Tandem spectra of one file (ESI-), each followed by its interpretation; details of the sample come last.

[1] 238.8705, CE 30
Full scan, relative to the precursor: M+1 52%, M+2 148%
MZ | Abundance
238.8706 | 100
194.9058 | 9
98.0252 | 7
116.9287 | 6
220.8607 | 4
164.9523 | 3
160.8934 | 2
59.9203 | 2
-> Reads as inorganic or metal-containing ion. Eluted at 2.8 min.

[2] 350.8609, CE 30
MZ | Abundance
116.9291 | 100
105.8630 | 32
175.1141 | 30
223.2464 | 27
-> Reads as inorganic or metal-containing ion. This scan alone may not settle the call. Eluted at 2.7 min.

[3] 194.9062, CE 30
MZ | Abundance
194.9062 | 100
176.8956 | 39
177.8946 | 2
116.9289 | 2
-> Reads as inorganic or metal-containing ion. Eluted at 2.7 min.

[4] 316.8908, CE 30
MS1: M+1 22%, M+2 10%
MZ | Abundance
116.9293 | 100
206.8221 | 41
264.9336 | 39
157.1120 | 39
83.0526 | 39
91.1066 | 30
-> Reads as inorganic or metal-containing ion. This scan alone may not settle the call. Eluted at 2.8 min.

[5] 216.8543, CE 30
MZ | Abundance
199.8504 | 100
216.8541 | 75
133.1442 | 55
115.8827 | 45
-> Reads as inorganic or metal-containing ion. This scan alone may not settle the call. Eluted at 2.7 min.

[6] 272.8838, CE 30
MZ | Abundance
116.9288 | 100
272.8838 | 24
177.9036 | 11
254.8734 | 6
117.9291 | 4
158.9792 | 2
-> Reads as inorganic or metal-containing ion. Eluted at 2.8 min.

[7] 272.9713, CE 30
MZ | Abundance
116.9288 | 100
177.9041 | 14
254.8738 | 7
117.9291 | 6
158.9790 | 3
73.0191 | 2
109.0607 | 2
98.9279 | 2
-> Reads as inorganic or metal-containing ion. The spectrum may be mixed. Eluted at 2.8 min.

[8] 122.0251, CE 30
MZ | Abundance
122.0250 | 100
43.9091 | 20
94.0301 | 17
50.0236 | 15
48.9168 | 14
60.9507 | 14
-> C6H4NO2-; most likely C6H5NO2 as [M-H]-. No structure assigned. Eluted at 2.8 min.

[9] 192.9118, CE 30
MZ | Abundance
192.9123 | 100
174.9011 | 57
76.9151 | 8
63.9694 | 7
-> Reads as inorganic or metal-containing ion. This scan alone may not settle the call. Eluted at 2.8 min.

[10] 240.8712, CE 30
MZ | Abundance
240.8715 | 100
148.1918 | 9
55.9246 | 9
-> Reads as inorganic or metal-containing ion. This scan alone may not settle the call. Eluted at 2.8 min.

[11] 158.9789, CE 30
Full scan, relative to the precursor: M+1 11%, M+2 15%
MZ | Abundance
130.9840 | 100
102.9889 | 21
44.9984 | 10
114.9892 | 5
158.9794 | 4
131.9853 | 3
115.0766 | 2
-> Likely magnesium adduct ion: MgC3H3O6-. Eluted at 2.8 min.

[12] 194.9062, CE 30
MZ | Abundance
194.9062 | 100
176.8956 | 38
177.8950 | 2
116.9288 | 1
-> Reads as inorganic or metal-containing ion. Eluted at 2.8 min.

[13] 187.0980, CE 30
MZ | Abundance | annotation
125.0983 | 100 | C8H13O-
143.0729 | 48 | 
125.0618 | 46 | C7H9O2-
45.0356 | 42 | C2H5O-
-> C9H15O4-; most likely C9H16O4 as [M-H]-. No structure assigned. The spectrum may be mixed. Eluted at 2.8 min.
Structure candidates for C9H16O4 [M-H]-, most likely first: Azelaic acid, O=C(O)CCCCCCCC(=O)O (0.30) | CC1C(O)CC(CCO)C1C(=O)O (in silico) (0.03) | other (0.67)

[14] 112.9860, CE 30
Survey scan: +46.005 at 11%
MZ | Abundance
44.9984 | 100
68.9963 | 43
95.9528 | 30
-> Ion formula C2F3O2-; adduct and structure open. Much of the strong signal is not assigned to this ion. Eluted at 2.8 min.

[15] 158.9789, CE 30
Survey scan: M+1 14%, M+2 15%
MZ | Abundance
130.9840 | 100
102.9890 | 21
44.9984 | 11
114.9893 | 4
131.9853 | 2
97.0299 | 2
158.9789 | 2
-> Likely magnesium adduct ion: MgC3H3O6-. Eluted at 2.7 min.

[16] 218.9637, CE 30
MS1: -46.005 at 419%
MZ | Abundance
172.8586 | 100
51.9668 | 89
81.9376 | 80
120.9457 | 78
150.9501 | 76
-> Reads as inorganic or metal-containing ion. Eluted at 2.8 min.

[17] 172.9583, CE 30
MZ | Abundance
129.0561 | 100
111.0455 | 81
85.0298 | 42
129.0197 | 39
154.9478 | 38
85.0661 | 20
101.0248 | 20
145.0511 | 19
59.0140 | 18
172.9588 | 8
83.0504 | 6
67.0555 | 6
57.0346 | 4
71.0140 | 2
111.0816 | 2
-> Neutral losses: H2O to 154.9478. The spectrum may be mixed. Eluted at 2.8 min.

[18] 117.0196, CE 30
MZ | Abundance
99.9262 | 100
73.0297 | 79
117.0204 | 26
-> [M-H]- of C4H6O4, probably Succinic acid, O=C(O)CCC(=O)O. The spectrum may be mixed. Eluted at 2.8 min.

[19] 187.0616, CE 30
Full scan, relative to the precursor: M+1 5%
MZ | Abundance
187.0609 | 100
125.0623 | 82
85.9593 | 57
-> Ion formula C8H11O5-; adduct and structure open. This scan alone may not settle the call. Eluted at 2.8 min.

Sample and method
Source: Staphylococcus xylosus
Acquired on: Thermo Orbitrap Exploris 120
Preparation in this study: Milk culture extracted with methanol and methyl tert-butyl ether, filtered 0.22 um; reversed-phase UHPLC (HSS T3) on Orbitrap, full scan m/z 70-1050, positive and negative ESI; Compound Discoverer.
Method: negative ion mode
Treatment: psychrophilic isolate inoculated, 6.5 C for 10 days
Group: psychrophile
Strain: isolate E63
Material: sterilized milk culture
Title: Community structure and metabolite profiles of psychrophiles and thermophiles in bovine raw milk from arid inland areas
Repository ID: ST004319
